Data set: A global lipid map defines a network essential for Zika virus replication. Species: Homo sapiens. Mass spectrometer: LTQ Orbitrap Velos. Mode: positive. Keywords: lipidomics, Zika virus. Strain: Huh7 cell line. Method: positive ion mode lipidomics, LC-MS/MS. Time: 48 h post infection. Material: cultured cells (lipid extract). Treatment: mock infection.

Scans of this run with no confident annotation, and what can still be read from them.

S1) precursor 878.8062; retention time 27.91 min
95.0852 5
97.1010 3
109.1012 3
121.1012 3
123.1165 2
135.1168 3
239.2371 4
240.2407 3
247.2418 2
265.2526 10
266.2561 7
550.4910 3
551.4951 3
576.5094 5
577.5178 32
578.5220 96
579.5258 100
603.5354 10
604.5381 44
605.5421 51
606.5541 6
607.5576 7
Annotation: Ion formula C55H106NO6+; adduct and structure open. The selected precursor is its M+2 isotope peak.

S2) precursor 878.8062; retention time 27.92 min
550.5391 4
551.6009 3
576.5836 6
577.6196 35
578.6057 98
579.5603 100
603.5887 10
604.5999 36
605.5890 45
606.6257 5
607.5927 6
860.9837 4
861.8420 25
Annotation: Ion formula C55H106NO6+; adduct and structure open. The selected precursor is its M+2 isotope peak.

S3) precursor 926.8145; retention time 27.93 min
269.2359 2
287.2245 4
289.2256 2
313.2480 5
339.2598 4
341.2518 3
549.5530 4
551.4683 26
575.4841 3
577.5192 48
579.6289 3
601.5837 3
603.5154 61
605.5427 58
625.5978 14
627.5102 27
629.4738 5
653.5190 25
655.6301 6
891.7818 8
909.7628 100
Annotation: Ion formula probably C59H108NO6+. Some main peaks are unassigned, so the spectrum may be mixed.

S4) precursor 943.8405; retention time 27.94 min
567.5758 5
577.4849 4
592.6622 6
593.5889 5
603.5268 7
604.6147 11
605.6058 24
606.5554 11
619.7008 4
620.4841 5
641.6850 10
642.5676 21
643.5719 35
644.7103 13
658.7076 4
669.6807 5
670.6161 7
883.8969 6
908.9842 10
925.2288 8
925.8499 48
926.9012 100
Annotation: Ion formula probably C59H111N2O6+. Another ion of the same compound would help confirm this. Some main peaks are unassigned, so the spectrum may be mixed.

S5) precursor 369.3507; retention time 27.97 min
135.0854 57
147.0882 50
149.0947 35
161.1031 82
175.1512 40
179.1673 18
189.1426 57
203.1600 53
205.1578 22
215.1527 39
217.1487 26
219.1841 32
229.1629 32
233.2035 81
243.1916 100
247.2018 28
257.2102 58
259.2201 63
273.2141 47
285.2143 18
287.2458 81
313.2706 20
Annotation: Ion formula C27H45+; adduct and structure open. This scan alone may not settle the call. Some main peaks are unassigned, so the spectrum may be mixed.

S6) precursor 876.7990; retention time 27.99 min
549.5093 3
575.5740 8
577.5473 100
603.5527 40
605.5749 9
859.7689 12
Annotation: Ion formula C55H106NO6+; adduct and structure open. This scan alone may not settle the call.

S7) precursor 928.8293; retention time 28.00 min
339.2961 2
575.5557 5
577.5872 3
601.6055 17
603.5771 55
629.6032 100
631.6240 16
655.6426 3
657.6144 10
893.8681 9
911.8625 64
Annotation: Ion formula C59H110NO6+; adduct and structure open. This scan alone may not settle the call.

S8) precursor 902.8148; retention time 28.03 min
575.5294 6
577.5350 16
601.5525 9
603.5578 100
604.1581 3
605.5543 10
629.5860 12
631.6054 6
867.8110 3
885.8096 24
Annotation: Ion formula C57H108NO6+; adduct and structure open. This scan alone may not settle the call. Confidence 0.92.

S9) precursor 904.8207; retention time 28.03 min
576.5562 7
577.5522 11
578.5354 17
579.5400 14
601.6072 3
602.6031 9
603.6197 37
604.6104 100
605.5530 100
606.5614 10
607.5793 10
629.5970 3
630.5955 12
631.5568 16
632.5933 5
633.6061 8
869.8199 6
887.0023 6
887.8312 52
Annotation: Ion formula C57H108NO6+; adduct and structure open. The selected precursor is its M+2 isotope peak.

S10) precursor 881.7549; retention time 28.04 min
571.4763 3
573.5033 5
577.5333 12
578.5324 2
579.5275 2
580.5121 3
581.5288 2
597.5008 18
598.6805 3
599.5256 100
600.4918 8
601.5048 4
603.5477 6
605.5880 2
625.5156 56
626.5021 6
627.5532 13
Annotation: Ion C55H102NaO6+, likely [M+Na]+ of C55H102O6; structure open. This scan alone may not settle the call. Confidence 0.91.

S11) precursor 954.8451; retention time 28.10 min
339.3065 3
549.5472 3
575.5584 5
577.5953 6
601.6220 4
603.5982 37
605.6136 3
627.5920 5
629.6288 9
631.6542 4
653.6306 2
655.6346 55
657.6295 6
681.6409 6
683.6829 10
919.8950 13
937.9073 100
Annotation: Ion formula C61H112NO6+; adduct and structure open. This scan alone may not settle the call. Some main peaks are unassigned, so the spectrum may be mixed.

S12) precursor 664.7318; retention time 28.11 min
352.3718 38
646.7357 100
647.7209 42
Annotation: Likely inorganic or metal-containing ion. Confidence 0.80.

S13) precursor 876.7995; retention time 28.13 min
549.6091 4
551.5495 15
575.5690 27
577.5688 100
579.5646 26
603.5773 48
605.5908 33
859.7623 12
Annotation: Ion formula C55H106NO6+; adduct and structure open. This scan alone may not settle the call.

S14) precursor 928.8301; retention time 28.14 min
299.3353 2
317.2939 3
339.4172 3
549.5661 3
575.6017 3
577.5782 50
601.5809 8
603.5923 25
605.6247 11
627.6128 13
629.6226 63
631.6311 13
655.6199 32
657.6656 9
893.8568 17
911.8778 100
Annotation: Ion formula probably C59H110NO6+. Confidence 0.80.

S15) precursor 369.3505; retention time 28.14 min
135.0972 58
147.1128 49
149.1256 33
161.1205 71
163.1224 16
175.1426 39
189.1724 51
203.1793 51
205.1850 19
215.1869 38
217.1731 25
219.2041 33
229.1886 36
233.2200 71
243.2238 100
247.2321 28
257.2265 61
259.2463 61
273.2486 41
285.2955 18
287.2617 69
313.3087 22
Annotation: Ion formula probably C27H45+. This scan alone may not settle the call. Some main peaks are unassigned, so the spectrum may be mixed.

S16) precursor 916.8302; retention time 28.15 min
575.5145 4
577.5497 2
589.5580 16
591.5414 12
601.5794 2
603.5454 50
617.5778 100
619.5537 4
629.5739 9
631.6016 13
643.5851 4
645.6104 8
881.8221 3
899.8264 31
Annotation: Ion formula probably C58H110NO6+.

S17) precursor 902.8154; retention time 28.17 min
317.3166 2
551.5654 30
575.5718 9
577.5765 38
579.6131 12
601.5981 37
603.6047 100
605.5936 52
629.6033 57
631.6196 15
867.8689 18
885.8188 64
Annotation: Ion formula C57H108NO6+; adduct and structure open.

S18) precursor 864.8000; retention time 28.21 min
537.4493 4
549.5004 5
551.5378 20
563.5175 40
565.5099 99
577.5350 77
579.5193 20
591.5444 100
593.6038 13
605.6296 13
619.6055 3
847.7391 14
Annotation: Ion formula C54H106NO6+; adduct and structure open. This scan alone may not settle the call.

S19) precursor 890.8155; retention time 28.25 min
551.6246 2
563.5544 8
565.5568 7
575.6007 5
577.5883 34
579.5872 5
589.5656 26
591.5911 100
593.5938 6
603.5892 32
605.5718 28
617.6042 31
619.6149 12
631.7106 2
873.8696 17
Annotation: Ion formula probably C56H108NO6+.

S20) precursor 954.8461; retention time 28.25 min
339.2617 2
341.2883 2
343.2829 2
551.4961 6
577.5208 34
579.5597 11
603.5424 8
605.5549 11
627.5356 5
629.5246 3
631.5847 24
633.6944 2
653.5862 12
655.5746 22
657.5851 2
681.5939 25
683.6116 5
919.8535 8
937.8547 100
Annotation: Ion formula C61H112NO6+; adduct and structure open.

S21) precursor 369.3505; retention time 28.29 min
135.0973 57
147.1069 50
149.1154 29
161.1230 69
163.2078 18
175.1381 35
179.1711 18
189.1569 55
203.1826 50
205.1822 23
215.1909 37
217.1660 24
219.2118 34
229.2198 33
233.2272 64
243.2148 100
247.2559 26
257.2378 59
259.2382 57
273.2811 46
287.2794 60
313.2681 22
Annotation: Ion formula probably C27H45+. This scan alone may not settle the call. Some main peaks are unassigned, so the spectrum may be mixed.

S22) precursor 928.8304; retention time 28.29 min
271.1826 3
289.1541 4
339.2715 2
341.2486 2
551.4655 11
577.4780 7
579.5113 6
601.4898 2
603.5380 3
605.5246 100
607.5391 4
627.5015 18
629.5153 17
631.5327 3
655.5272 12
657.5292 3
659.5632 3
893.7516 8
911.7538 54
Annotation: Ion formula C59H110NO6+; adduct and structure open. Some main peaks are unassigned, so the spectrum may be mixed.
